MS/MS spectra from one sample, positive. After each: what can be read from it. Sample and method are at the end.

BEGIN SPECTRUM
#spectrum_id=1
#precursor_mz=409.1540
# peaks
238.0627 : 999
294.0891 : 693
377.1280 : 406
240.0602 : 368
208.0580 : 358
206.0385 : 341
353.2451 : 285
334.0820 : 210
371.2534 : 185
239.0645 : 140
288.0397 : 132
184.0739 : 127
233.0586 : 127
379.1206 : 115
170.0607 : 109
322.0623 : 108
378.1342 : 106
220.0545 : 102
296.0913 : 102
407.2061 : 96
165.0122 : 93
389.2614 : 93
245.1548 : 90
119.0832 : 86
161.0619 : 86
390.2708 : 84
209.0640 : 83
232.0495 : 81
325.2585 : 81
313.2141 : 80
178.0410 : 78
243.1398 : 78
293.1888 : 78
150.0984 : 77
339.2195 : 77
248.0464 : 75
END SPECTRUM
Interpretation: Precursor loses CH4O to 377.1280. Candidate ion formulas, none certain: C18H25N4O5S+ (78% of fragment height). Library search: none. tR 253 s.

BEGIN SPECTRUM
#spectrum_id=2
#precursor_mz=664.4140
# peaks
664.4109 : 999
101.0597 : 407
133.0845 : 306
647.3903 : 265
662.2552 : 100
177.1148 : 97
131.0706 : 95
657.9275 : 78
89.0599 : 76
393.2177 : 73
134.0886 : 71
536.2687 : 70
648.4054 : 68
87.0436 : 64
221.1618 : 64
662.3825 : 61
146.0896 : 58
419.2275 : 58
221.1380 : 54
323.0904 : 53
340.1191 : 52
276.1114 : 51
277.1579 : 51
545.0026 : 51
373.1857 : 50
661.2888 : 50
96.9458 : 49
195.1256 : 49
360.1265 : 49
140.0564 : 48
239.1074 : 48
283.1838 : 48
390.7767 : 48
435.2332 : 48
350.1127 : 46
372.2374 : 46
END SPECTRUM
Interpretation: By mass alone: 131.0706 C6H11O3+, 101.0597 C5H9O2+, 89.0599 C4H9O2+, 87.0436 C4H7O2+. Possible markers: 89.0599 (polyethylene glycol unit). No confident formula. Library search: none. tR 222 s.

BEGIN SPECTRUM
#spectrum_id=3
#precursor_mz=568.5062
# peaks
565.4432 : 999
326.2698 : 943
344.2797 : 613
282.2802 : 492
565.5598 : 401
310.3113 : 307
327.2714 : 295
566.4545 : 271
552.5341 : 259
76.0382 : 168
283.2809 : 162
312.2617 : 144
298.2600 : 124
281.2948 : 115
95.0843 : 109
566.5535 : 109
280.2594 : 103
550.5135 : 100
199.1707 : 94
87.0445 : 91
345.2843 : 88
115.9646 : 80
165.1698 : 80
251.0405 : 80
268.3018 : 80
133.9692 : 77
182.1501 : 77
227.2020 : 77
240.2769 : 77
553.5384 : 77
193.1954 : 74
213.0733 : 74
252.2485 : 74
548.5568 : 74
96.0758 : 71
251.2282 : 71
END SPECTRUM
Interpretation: Best ion formula, uncertain: C36H67NNaO2+. This ion alone may not settle the call. Some main peaks are unassigned, so the spectrum may be mixed. tR 593 s.

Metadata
Species: Homo sapiens
Acquired on: maXis
Study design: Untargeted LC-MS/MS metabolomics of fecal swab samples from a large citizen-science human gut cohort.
Material: feces
Extract: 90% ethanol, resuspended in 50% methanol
Project: AmericanGut3K dataset
